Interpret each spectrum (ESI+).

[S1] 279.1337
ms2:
- [86.0965, 0.115, "C5H12N+"]
- [91.0543, 0.240, "C7H7+"]
- [100.0772, 0.196]
- [116.0683, 0.225]
- [118.0858, 0.163, "C5H12NO2+"]
- [119.0487, 0.215, "C8H7O+"]
- [120.0808, 0.255, "C8H10N+"]
- [123.0797, 0.175, "C8H11O+"]
- [132.0673, 0.118, "C8H8N2+•"]
- [136.0751, 1.000, "C8H10NO+"]
Interpretation: Likely formula C14H18N2O4 ([M+H]+, ion C14H19N2O4+). Class: Carboxylic acids and derivatives. Estimated probability 0.81. Elutes at 1.1 min.
Ranked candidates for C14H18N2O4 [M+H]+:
0.21 tyrosyl-proline, NC(Cc1ccc(O)cc1)C(=O)N1CCCC1C(=O)O
0.79 something else

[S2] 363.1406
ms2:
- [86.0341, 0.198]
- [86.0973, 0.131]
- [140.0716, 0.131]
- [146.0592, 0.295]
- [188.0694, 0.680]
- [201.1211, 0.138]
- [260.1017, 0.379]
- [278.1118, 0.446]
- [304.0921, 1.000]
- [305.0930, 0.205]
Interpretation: Formula: undetermined. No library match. Elutes at 1.3 min.

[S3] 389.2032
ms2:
- [84.0439, 0.252, "C4H6NO+"]
- [86.0958, 0.218, "C5H12N+"]
- [129.0665, 0.506]
- [132.1007, 0.378, "C6H14NO2+"]
- [167.0825, 0.546]
- [195.0766, 0.416, "C9H11N2O3+"]
- [197.1281, 0.387, "C10H17N2O2+"]
- [212.1027, 1.000, "C9H14N3O3+"]
- [243.1341, 0.298, "C11H19N2O4+"]
- [371.1940, 0.292]
Interpretation: Tentatively Glu-Gln-Leu, CC(C)CC(NC(=O)C(CCC(N)=O)NC(=O)C(N)CCC(=O)O)C(=O)O or a related isomer (C16H28N4O7, [M+H]+). Estimated probability 0.51. Elutes at 1.5 min.
Ranked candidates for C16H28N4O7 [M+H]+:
0.19 Glu-Gln-Leu, CC(C)CC(NC(=O)C(CCC(N)=O)NC(=O)C(N)CCC(=O)O)C(=O)O
0.06 Gln-Glu-Ile, CCC(C)C(NC(=O)C(CCC(=O)O)NC(=O)C(N)CCC(N)=O)C(=O)O
0.05 Gln-Glu-Leu, CC(C)CC(NC(=O)C(CCC(=O)O)NC(=O)C(N)CCC(N)=O)C(=O)O
0.04 Glu-Gln-Ile, CCC(C)C(NC(=O)C(CCC(N)=O)NC(=O)C(N)CCC(=O)O)C(=O)O
0.66 something else

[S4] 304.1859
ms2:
- [70.0663, 0.106]
- [72.0810, 0.102, "C4H10N+"]
- [74.0607, 0.312, "C3H8NO+"]
- [86.0966, 0.218, "C5H12N+"]
- [100.0754, 1.000, "C5H10NO+"]
- [110.0607, 0.150, "C6H8NO+"]
- [132.1008, 0.229, "C6H14NO2+"]
- [136.0747, 0.112, "C8H10NO+"]
- [145.0972, 0.527, "C6H13N2O2+"]
- [197.1298, 0.122]
Interpretation: Likely formula C13H25N3O5 ([M+H]+, ion C13H26N3O5+). A better scan would help confirm this. Estimated probability 0.73. Elutes at 1.6 min.

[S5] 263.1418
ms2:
- [72.0793, 0.045]
- [84.0810, 0.093, "C5H10N+"]
- [86.0954, 0.269, "C5H12N+"]
- [120.0817, 0.098]
- [122.0352, 0.045]
- [130.0848, 0.073, "C6H12NO2+"]
- [136.0737, 0.052]
- [137.0592, 1.000, "C8H9O2+"]
- [179.0707, 0.108]
- [250.1416, 0.089]
Interpretation: Likely formula C11H22N2O3S ([M+H]+, ion C11H23N2O3S+). Class: Carboxylic acids and derivatives. A better scan would help confirm this. Estimated probability 0.89. Elutes at 1.6 min.

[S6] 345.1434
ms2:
- [91.0545, 0.216, "C7H7+"]
- [130.0647, 0.388, "C9H8N+"]
- [136.0746, 1.000, "C8H10NO+"]
- [137.0774, 0.179]
- [153.0656, 0.173, "C7H9N2O2+"]
- [155.0814, 0.360, "C7H11N2O2+"]
- [170.0596, 0.144, "C11H8NO+"]
- [284.1390, 0.513]
- [285.0987, 0.170, "C16H15NO4+•"]
- [343.1882, 0.156]
Interpretation: Tentatively Tyr-Tyr, NC(Cc1ccc(O)cc1)C(=O)NC(Cc1ccc(O)cc1)C(=O)O or a related isomer (C18H20N2O5, [M+H]+). Class: Carboxylic acids and derivatives. A better scan would help confirm this. Estimated probability 0.68. Elutes at 1.7 min.
Ranked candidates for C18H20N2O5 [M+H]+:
0.68 Tyr-Tyr, NC(Cc1ccc(O)cc1)C(=O)NC(Cc1ccc(O)cc1)C(=O)O
0.32 something else

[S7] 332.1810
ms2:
- [84.0446, 0.404, "C4H6NO+"]
- [86.0966, 0.461, "C5H12N+"]
- [102.0553, 0.836, "C4H8NO2+"]
- [130.0854, 1.000, "C6H12NO2+"]
- [132.1021, 0.705, "C6H14NO2+"]
- [155.0810, 0.592, "C7H11N2O2+"]
- [173.0911, 0.740, "C7H13N2O3+"]
- [175.1076, 0.364, "C7H15N2O3+"]
- [233.1509, 0.200, "C13H19N3O+•"]
- [243.1342, 0.207, "C11H19N2O4+"]
Interpretation: Likely formula C14H25N3O6 ([M+H]+, ion C14H26N3O6+). Estimated probability 0.84. Elutes at 1.7 min.

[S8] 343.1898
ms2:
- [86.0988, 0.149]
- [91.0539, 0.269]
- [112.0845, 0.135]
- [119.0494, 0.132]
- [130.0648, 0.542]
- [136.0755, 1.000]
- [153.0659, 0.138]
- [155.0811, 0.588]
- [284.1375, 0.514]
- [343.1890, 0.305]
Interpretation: Fragments with one fitting formula: 136.0755 C8H10NO+, 130.0648 C9H8N+, 91.0539 C7H7+. Formula: undetermined. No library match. Elutes at 1.7 min.

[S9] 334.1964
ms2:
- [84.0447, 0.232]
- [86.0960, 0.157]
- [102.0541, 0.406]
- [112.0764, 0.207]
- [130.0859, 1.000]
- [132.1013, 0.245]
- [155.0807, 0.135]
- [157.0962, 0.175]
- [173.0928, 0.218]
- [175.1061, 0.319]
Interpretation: Fragments with one fitting formula: 102.0541 C4H8NO2+, 86.0960 C5H12N+, 84.0447 C4H6NO+. Ranked ion formulas (unconfirmed): C14H28N3O6+, score 0.16. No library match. Elutes at 1.8 min.

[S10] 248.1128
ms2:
- [84.0802, 0.135, "C5H10N+"]
- [156.0804, 0.218]
- [202.0706, 0.543, "C9H8N5O+"]
- [214.0720, 0.166, "C10H8N5O+"]
- [215.0789, 0.680, "C10H9N5O+•"]
- [216.0862, 0.204, "C10H10N5O+"]
- [217.0947, 0.408, "C10H11N5O+•"]
- [218.1032, 0.183, "C10H12N5O+"]
- [230.1028, 0.835, "C11H12N5O+"]
- [248.1139, 1.000, "C11H14N5O2+ precursor"]
Interpretation: Likely formula C11H13N5O2 ([M+H]+, ion C11H14N5O2+). Estimated probability 0.82. Elutes at 1.8 min.
Ranked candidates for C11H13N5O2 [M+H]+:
0.14 CC(CO)c1cn2c3nc[nH]c3c(=O)n(C)c2n1 (in silico)
0.86 something else

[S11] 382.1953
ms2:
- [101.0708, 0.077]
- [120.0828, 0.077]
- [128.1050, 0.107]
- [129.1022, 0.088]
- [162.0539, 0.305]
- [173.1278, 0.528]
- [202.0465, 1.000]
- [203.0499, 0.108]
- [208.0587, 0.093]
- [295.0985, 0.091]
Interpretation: Fragments with one fitting formula: 129.1022 C6H13N2O+, 101.0708 C4H9N2O+. Formula: undetermined. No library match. Elutes at 2.0 min.

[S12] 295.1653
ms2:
- [86.0966, 0.306, "C5H12N+"]
- [120.0804, 0.434, "C8H10N+"]
- [129.1006, 0.119, "C6H13N2O+"]
- [130.0857, 0.224, "C6H12NO2+"]
- [136.0602, 1.000, "C4H10NO4+"]
- [147.1128, 0.113, "C6H15N2O2+"]
- [166.0843, 0.166]
- [174.0220, 0.113]
- [192.0310, 0.145]
- [210.0436, 0.112]
Interpretation: Likely H-Leu-Tyr-OH, CC(C)CC(N)C(=O)NC(Cc1ccc(O)cc1)C(=O)O or a close isomer (C15H22N2O4, [M+H]+). A better scan would help confirm this. Estimated probability 0.72. Elutes at 2.0 min.
Ranked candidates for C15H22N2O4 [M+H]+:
0.41 H-Leu-Tyr-OH, CC(C)CC(N)C(=O)NC(Cc1ccc(O)cc1)C(=O)O
0.07 Ile-Tyr, CCC(C)C(N)C(=O)NC(Cc1ccc(O)cc1)C(=O)O
0.52 something else

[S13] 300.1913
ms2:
- [70.0663, 0.098]
- [84.0803, 0.163, "C5H10N+"]
- [110.0714, 0.127, "C5H8N3+"]
- [136.0609, 1.000, "C4H10NO4+"]
- [137.0620, 0.059]
- [158.0906, 0.082]
- [171.1027, 0.070]
- [174.0188, 0.090]
- [229.1517, 0.208]
- [236.0239, 0.060]
Interpretation: Ion formula probably C14H26N3O4+. This spectrum alone may not be enough to confirm it. Estimated probability 0.75. Elutes at 2.0 min.

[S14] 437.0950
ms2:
- [162.0543, 0.184, "C9H8NO2+"]
- [208.0594, 0.048, "C10H10NO4+"]
- [230.0415, 1.000, "C10H9NNaO4+"]
- [231.0446, 0.132]
- [246.0065, 0.060]
- [264.0175, 0.066]
- [282.0281, 0.049]
Interpretation: Ion formula probably C20H18N2NaO8+. Estimated probability 0.87. Elutes at 2.3 min.

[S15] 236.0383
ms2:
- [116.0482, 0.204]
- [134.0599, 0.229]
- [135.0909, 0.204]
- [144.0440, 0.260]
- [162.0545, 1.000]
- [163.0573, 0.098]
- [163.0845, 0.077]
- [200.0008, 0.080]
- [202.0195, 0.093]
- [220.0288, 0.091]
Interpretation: Ranked ion formulas (unconfirmed): C8H11FNO4S+, score 0.72; C11H10NO3S+, score 0.27. If right, neutral C8H10FNO4S, [M+H]+. Assuming C8H11FNO4S+: peaks explained: 162.0545 C6H9FNO3+, 144.0440 C6H7FNO2+, 116.0482 C8H6N+. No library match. Elutes at 2.3 min.

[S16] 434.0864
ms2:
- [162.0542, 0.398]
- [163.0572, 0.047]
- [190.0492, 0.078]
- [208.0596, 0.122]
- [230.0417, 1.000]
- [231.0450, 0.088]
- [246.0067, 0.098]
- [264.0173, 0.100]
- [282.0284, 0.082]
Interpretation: Ranked ion formulas (unconfirmed): C15H20N3O10S+, score 0.35. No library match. Elutes at 2.3 min.

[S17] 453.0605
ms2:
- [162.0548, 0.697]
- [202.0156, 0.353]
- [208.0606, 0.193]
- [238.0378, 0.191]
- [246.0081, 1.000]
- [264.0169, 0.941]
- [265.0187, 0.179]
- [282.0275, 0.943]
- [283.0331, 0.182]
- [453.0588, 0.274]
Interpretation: Formula: undetermined. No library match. Elutes at 2.3 min.

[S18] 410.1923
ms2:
- [72.0804, 0.254, "C4H10N+"]
- [102.0545, 0.347, "C4H8NO2+"]
- [120.0804, 0.422, "C8H10N+"]
- [136.0748, 0.450, "C8H10NO+"]
- [162.0538, 1.000, "C9H8NO2+"]
- [165.0545, 0.247, "C9H9O3+"]
- [182.0821, 0.294, "C12H10N2+•"]
- [201.1218, 0.419, "C9H17N2O3+"]
- [217.0789, 0.250]
- [293.1122, 0.247, "C14H17N2O5+"]
Interpretation: Tentatively Glu-Val-Tyr, CC(C)C(NC(=O)C(N)CCC(=O)O)C(=O)NC(Cc1ccc(O)cc1)C(=O)O or a related isomer (C19H27N3O7, [M+H]+). Estimated probability 0.51. Elutes at 2.4 min.
Ranked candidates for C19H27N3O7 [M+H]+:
0.10 Val-Glu-Tyr, CC(C)C(N)C(=O)NC(CCC(=O)O)C(=O)NC(Cc1ccc(O)cc1)C(=O)O
0.07 Glu-Val-Tyr, CC(C)C(NC(=O)C(N)CCC(=O)O)C(=O)NC(Cc1ccc(O)cc1)C(=O)O
0.83 something else

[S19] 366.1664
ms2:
- [86.0953, 0.219, "C5H12N+"]
- [102.0545, 0.460, "C4H8NO2+"]
- [110.0705, 0.326, "C5H8N3+"]
- [120.0801, 1.000, "C8H10N+"]
- [129.1016, 0.272, "C6H13N2O+"]
- [130.0852, 0.473, "C6H12NO2+"]
- [155.0805, 0.373, "C7H11N2O2+"]
- [166.0846, 0.389, "C9H12NO2+"]
- [173.0914, 0.459, "C7H13N2O3+"]
- [175.1149, 0.277]
Interpretation: Tentatively Ala-Phe-Glu, CC(N)C(=O)NC(Cc1ccccc1)C(=O)NC(CCC(=O)O)C(=O)O or a related isomer (C17H23N3O6, [M+H]+). Estimated probability 0.52. Elutes at 2.5 min.

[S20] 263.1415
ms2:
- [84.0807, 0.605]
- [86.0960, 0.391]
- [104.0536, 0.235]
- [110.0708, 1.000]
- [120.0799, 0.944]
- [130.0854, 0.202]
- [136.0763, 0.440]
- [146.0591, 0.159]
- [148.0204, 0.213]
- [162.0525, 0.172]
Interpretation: Composition C11H23N2O3S+; not identified further. A better scan would help confirm this. Elutes at 2.5 min.

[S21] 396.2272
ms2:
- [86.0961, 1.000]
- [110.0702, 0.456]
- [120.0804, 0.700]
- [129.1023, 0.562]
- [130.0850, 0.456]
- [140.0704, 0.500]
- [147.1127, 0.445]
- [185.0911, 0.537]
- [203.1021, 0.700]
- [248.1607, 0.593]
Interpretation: Fragments with one fitting formula: 140.0704 C7H10NO2+, 129.1023 C6H13N2O+, 120.0804 C8H10N+, 110.0702 C5H8N3+, 86.0961 C5H12N+. Formula: undetermined. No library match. Elutes at 2.5 min.

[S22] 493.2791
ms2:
- [86.0966, 0.164, "C5H12N+"]
- [129.1390, 0.136, "C7H17N2+"]
- [155.1176, 0.219, "C8H15N2O+"]
- [203.1019, 0.162, "C8H15N2O4+"]
- [212.1773, 0.133]
- [240.1693, 0.122, "C12H22N3O2+"]
- [265.0871, 0.164, "C20H11N+•"]
- [464.2543, 0.110, "C27H34N3O4+"]
- [476.2545, 0.177, "C28H34N3O4+"]
- [493.2796, 1.000, "C28H37N4O4+ precursor"]
Interpretation: Tentatively O=C1C2c3cc(ccc3OC2c2ccc(O)cc2)C2CC(O)=NCCCN1CCCCNCCCN2 or a related isomer (C28H36N4O4, [M+H]+). A better scan would help confirm this. Estimated probability 0.51. Elutes at 2.5 min.
Ranked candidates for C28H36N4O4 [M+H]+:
0.34 O=C1C2c3cc(ccc3OC2c2ccc(O)cc2)C2CC(O)=NCCCN1CCCCNCCCN2
0.10 O=C1CC2NCCCNCCCCN(CCCN1)C(=O)C1c3c(cccc32)OC1c1ccc(O)cc1
0.05 O=C1CC2NCCCNCCCCN(CCCN1)C(=O)C=Cc1ccc(O)c(c1)Oc1ccc2cc1
0.51 something else

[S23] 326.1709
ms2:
- [84.0819, 0.109]
- [110.0699, 0.302, "C5H8N3+"]
- [120.0804, 0.331, "C8H10N+"]
- [129.1015, 0.136, "C6H13N2O+"]
- [130.0845, 0.125]
- [136.0750, 0.244, "C8H10NO+"]
- [209.0966, 0.108]
- [262.1532, 0.139, "C14H20N3O2+"]
- [280.1658, 1.000, "C14H22N3O3+"]
- [326.1700, 0.153, "C15H24N3O5+ precursor"]
Interpretation: Ion formula probably C15H24N3O5+. Estimated probability 0.52. Elutes at 2.5 min.

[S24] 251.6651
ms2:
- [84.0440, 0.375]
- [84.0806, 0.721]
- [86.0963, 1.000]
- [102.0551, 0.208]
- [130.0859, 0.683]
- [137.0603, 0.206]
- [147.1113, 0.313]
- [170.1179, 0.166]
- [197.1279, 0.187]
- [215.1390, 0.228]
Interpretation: Formula: undetermined. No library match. Elutes at 2.6 min.

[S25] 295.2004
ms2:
- [91.0543, 0.192, "C7H7+"]
- [107.0488, 0.353, "C7H7O+"]
- [110.0702, 0.069]
- [119.0484, 0.171, "C8H7O+"]
- [120.0805, 0.065, "C8H10N+"]
- [136.0751, 1.000, "C8H10NO+"]
- [137.0775, 0.062]
- [206.1167, 0.510, "C12H16NO2+"]
- [207.1193, 0.057]
- [278.1737, 0.288, "C16H24NO3+"]
Interpretation: Composition C16H27N2O3+; not identified further. A better scan would help confirm this. Estimated probability 0.95. Elutes at 2.6 min.

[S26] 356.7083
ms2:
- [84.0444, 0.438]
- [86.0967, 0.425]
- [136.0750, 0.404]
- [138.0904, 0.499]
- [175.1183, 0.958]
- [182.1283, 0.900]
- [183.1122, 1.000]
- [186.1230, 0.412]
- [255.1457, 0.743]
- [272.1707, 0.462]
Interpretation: Fragments with one fitting formula: 86.0967 C5H12N+, 84.0444 C4H6NO+. Formula: undetermined. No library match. Elutes at 2.6 min.

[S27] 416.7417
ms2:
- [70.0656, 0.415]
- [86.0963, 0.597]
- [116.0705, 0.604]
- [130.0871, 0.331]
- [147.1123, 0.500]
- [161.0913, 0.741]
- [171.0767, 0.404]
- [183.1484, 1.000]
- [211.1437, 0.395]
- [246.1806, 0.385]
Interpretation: Fragments with one fitting formula: 116.0705 C5H10NO2+, 86.0963 C5H12N+, 70.0656 C4H8N+. Formula: undetermined. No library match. Elutes at 2.6 min.

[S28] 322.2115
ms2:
- [86.0966, 0.087, "C5H12N+"]
- [151.1222, 0.608, "C9H15N2+"]
- [234.1960, 0.074, "C14H24N3+"]
- [235.1804, 0.359, "C14H23N2O+"]
- [276.2078, 0.125, "C16H26N3O+"]
- [278.1315, 0.130]
- [278.2218, 0.462, "C16H28N3O+"]
- [279.2237, 0.073]
- [280.2012, 0.246, "C15H26N3O2+"]
- [322.2114, 1.000, "C17H28N3O3+ precursor"]
Interpretation: Composition C17H28N3O3+; not identified further. A better scan would help confirm this. Estimated probability 0.90. Elutes at 2.6 min.

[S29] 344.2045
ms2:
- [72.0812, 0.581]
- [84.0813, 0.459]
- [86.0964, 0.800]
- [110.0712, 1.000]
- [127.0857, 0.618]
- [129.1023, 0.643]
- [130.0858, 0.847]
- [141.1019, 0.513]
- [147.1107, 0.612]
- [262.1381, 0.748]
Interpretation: Fragments with one fitting formula: 129.1023 C6H13N2O+, 86.0964 C5H12N+, 84.0813 C5H10N+, 72.0812 C4H10N+. Formula: undetermined. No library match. Elutes at 2.6 min.

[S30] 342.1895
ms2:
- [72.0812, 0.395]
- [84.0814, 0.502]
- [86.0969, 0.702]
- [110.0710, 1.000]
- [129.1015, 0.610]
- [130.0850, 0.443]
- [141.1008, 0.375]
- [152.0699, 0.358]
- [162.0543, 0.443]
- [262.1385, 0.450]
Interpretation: Fragments with one fitting formula: 86.0969 C5H12N+, 84.0814 C5H10N+, 72.0812 C4H10N+. Formula: undetermined. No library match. Elutes at 2.6 min.

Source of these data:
Organism or sample type: Mus musculus
Acquired on: maXis
Preparation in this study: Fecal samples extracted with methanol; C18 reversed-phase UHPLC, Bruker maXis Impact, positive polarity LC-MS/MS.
Extract: methanol
Method: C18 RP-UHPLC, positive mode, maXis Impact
Material: feces
Study: SEED Mouse Fecal
Keywords: mouse, fecal, SEED
